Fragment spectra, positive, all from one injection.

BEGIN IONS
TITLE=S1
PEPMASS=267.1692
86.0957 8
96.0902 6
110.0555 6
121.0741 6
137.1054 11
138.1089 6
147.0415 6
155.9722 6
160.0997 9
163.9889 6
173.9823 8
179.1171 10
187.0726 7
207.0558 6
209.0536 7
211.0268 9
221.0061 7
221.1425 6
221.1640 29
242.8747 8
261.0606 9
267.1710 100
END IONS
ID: Tentative composition C14H23N2O3+. A better scan would help confirm this. Elutes at 1.4 min.

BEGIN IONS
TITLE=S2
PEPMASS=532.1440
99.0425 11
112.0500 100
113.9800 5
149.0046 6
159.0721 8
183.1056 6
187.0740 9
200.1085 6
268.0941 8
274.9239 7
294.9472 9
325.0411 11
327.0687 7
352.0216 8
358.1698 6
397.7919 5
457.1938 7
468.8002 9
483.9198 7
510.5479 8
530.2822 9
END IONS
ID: Tentative composition C19H27N5O11P+. Estimated probability 0.59. Elutes at 1.7 min.
Possible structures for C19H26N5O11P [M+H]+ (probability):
Cc1cn(C2CC(OP(=O)(O)OCC3OC(n4ccc(N)nc4=O)CC3O)C(CO)O2)c(=O)[nH]c1=O: 0.43
Cc1cn(C2CC(O)C(COP(=O)(O)OC3CC(n4ccc(N)nc4=O)OC3CO)O2)c(=O)[nH]c1=O: 0.04
something else: 0.53
Peak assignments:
m/z 352.0216 C14H11NO8P+
m/z 327.0687 C8H16N4O8P+
m/z 325.0411 C11H9N4O8+
m/z 294.9472 C7H4O11P+
m/z 112.0500 C4H6N3O+

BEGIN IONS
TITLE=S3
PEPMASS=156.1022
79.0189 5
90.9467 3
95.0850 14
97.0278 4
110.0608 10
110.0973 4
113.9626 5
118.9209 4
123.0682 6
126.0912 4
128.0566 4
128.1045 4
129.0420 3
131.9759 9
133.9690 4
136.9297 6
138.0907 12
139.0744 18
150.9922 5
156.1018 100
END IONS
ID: Tentative composition C8H14NO2+. Elutes at 2.0 min.

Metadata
Organism or sample type: Homo sapiens
Instrument: maXis
Study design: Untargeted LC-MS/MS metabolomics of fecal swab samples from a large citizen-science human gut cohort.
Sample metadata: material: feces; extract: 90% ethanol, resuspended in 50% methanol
Data set: AmericanGut3K dataset
